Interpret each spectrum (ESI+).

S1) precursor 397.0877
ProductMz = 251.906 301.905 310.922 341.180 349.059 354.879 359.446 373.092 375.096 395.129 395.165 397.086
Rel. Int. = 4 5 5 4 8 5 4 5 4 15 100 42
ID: Composition C19H18NaO8+; not identified further. This ion alone may not settle the call. Some main peaks are unassigned, so the spectrum may be mixed. RT 5.3 min.

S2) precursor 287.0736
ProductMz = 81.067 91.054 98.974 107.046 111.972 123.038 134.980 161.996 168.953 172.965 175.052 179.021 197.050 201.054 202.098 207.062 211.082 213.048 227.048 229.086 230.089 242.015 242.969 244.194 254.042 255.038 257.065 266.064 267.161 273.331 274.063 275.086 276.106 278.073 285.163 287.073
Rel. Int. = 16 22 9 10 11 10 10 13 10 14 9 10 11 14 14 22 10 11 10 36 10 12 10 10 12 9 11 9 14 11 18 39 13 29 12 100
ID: Losses from the precursor: C2H7N to 242.015. Fragments with one fitting formula: 91.054 C7H7+. RT 1.9 min.

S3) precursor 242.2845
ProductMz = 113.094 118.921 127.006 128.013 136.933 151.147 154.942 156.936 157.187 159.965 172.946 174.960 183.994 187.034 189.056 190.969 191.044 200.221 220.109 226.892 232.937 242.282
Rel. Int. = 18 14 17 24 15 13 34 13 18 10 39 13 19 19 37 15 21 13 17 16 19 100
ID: Best ion formula, uncertain: C16H36N+. Some main peaks are unassigned, so the spectrum may be mixed. RT 7.9 min.

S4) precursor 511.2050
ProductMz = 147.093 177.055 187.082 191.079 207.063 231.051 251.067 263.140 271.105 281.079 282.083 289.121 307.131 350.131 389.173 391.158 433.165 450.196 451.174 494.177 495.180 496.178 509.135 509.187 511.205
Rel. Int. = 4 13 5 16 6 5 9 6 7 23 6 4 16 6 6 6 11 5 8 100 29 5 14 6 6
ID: Losses from the precursor: NH3 to 494.177. Ranked ion formulas (unconfirmed): C25H32N2NaO8+ 0.60; C27H31N2O8+ 0.30; C22H31N4O10+ 0.09. The first would be C25H32N2O8 as [M+Na]+. Under C25H32N2NaO8+: fragments: 494.177 C25H29NNaO8+, 451.174 C24H28NaO7+, 433.165 C24H26NaO6+, 191.079 C8H12N2NaO2+, 187.082 C9H12N2NaO+, 177.055 C10H9O3+. RT 3.1 min.

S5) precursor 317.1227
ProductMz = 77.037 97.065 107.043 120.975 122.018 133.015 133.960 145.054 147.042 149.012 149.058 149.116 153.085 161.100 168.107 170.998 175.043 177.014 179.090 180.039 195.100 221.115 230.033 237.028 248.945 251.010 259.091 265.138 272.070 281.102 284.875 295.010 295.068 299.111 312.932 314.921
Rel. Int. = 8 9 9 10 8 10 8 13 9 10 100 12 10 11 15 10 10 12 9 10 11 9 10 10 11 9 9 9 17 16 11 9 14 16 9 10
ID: Losses from the precursor: H2O to 299.111, 2 H2O to 281.102. Fragments with one fitting formula: 149.116 C7H17O3+. RT 2.0 min.

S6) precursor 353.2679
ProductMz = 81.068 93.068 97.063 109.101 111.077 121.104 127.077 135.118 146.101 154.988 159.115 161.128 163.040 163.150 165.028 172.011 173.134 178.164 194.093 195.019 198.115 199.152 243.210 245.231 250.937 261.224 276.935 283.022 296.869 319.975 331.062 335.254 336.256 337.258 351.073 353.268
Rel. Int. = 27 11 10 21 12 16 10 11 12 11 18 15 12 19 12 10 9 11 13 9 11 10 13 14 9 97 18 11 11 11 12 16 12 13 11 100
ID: Composition C21H37O4+; not identified further. Some main peaks are unassigned, so the spectrum may be mixed. RT 6.2 min.

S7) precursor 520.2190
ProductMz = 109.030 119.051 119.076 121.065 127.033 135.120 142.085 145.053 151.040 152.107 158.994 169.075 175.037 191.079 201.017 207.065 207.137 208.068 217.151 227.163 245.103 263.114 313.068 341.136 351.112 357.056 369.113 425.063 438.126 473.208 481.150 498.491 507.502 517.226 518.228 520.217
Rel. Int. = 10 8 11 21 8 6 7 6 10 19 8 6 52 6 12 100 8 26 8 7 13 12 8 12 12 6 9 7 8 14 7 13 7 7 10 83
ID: C26H34NO10+; most likely C26H33NO10 as [M+H]+. No structure assigned. Likely class: Cinnamic acids and derivatives. A better scan would help confirm this. RT 2.3 min.
Possible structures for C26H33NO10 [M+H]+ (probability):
CNCCc1ccc(OC2OC(COC(=O)C=Cc3cc(OC)c(O)c(OC)c3)C(O)C(O)C2O)cc1 (in silico) 0.19
other 0.81
Fragment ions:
520.217 precursor
341.136 C20H21O5+
313.068 C17H13O6+
245.103 C11H17O6+
227.163 C13H23O3+
207.137 C13H19O2+
207.065 C11H11O4+
152.107 C9H14NO+
151.040 C8H7O3+
142.085 C7H12NO2+
121.065 C8H9O+

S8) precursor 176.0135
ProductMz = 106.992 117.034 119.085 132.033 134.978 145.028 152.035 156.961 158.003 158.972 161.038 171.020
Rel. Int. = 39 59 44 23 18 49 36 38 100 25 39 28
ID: Losses from the precursor: H2O to 158.003. RT 2.1 min.

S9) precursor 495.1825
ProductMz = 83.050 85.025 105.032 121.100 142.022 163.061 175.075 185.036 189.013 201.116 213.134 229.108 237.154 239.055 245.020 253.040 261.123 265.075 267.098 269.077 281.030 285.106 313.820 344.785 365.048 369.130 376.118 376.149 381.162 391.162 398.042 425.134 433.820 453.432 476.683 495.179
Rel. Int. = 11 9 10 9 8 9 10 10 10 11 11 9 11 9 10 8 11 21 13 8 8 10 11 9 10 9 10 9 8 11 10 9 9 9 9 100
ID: Best ion formula, uncertain: C22H32NaO11+. A better scan would help confirm this. RT 3.6 min.
Fragment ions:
495.179 precursor
391.162 C17H27O10+
365.048 C14H14NaO10+
281.030 C12H9O8+
269.077 C14H14NaO4+
267.098 C15H16NaO3+
239.055 C11H11O6+
229.108 C11H17O5+
175.075 C11H11O2+
163.061 C6H11O5+
121.100 C9H13+
105.032 C5H6NaO+
85.025 C2H6NaO2+
83.050 C5H7O+

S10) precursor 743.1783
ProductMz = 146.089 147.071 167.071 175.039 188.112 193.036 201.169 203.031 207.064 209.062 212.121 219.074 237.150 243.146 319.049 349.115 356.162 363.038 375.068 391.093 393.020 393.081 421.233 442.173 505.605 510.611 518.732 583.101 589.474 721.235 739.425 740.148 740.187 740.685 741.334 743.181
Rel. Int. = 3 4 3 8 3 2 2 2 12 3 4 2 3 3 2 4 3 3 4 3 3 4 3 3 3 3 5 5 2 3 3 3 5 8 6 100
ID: Best ion formula, uncertain: C33H36NaO18+. This ion alone may not settle the call. RT 3.6 min.
Fragment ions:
743.181 precursor
583.101 C26H24NaO14+
349.115 C14H21O10+
237.150 C14H21O3+
203.031 C9H8NaO4+
175.039 C10H7O3+
167.071 C9H11O3+

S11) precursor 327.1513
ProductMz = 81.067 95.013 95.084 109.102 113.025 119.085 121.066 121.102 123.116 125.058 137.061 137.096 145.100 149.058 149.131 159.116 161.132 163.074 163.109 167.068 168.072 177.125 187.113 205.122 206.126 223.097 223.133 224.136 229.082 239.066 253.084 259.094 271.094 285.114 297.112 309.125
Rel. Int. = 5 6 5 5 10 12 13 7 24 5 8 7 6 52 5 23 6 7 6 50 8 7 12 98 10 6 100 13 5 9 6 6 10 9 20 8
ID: Fragments with one fitting formula: 161.132 C12H17+, 121.102 C9H13+, 121.066 C8H9O+, 113.025 C5H5O3+, 109.102 C8H13+, 95.013 C5H3O2+. RT 1.8 min.

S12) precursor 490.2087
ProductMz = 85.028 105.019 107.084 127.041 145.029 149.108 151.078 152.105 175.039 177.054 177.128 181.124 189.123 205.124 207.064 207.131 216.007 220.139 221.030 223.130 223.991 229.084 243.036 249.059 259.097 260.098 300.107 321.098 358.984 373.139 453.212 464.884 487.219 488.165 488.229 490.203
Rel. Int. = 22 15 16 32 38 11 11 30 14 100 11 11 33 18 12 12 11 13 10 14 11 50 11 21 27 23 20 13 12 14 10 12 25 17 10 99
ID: C25H32NO9+; most likely C25H31NO9 as [M+H]+. No structure assigned. A better scan would help confirm this. RT 2.2 min.
Possible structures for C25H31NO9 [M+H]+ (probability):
CNCCc1ccc(OC2OC(COC(=O)C=Cc3ccc(O)c(OC)c3)C(O)C(O)C2O)cc1 (in silico) 0.18
other 0.82
Fragment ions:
490.203 precursor
321.098 C16H17O7+
300.107 C13H18NO7+
260.098 C7H18NO9+
259.097 C15H15O4+
249.059 C9H13O8+
229.084 C14H13O3+
221.030 C7H9O8+
207.064 C11H11O4+
181.124 C11H17O2+
177.128 C12H17O+
177.054 C10H9O3+
175.039 C10H7O3+
145.029 C9H5O2+
107.084 C8H11+
105.019 C3H5O4+
85.028 C4H5O2+

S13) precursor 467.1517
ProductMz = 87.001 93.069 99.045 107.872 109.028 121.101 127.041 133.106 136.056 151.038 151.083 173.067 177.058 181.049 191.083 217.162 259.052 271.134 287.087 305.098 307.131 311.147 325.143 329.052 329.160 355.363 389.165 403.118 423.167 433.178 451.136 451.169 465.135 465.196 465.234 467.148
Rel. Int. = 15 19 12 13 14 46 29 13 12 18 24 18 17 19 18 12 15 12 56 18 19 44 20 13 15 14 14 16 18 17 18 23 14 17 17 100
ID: Best ion formula, uncertain: C20H28NaO11+. This ion alone may not settle the call. RT 2.3 min.
Fragment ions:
467.148 precursor
403.118 C15H24NaO11+ (C5H4 lost)
329.160 C16H25O7+
329.052 C13H13O10+
325.143 C18H22NaO4+
305.098 C14H18NaO6+
287.087 C14H16NaO5+
271.134 C17H19O3+
181.049 C9H9O4+
151.038 C8H7O3+
121.101 C9H13+
109.028 C6H5O2+
99.045 C5H7O2+
93.069 C7H9+

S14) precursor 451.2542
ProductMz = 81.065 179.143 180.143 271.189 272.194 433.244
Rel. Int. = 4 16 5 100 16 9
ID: Best ion formula, uncertain: C21H39O10+. RT 3.3 min.
Possible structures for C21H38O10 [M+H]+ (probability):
Atractyloside B, CC(C)(OC1OC(CO)C(O)C(O)C1O)C1CCC(O)(CO)C2CC(O)C(C)(O)C2C1 0.19
other 0.81
Fragment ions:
433.244 C21H37O9+ (H2O lost)
271.189 C15H27O4+
179.143 C12H19O+

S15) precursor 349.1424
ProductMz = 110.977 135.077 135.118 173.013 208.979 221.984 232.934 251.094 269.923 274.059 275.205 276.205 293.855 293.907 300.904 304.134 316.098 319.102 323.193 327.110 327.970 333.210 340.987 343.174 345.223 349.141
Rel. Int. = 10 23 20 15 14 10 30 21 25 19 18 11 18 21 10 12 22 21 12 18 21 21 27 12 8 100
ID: Best ion formula, uncertain: C20H22NaO4+. This ion alone may not settle the call. Some main peaks are unassigned, so the spectrum may be mixed. RT 4.1 min.

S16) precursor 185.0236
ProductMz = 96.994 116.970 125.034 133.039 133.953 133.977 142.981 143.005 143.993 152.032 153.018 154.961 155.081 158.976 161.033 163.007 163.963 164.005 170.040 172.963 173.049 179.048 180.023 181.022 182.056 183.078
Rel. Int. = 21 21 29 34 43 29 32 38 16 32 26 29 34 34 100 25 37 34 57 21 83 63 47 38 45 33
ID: Best ion formula, uncertain: C11H5O3+. This ion alone may not settle the call. Some main peaks are unassigned, so the spectrum may be mixed. RT 5.0 min.

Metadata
Organism: Citrus sinensis
MS platform: maXis 4G
Preparation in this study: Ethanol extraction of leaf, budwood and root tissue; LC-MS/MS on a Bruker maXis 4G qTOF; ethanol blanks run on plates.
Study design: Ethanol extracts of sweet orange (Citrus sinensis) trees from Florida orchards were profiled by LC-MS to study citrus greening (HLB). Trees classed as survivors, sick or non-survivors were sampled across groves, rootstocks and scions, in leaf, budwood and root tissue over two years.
This injection: genotype: rootstock Swingle; extract: ethanol; health: Sick; disease rating: 5; setting: orchard grove; material: Leaf; strain: Valencia scion
Study: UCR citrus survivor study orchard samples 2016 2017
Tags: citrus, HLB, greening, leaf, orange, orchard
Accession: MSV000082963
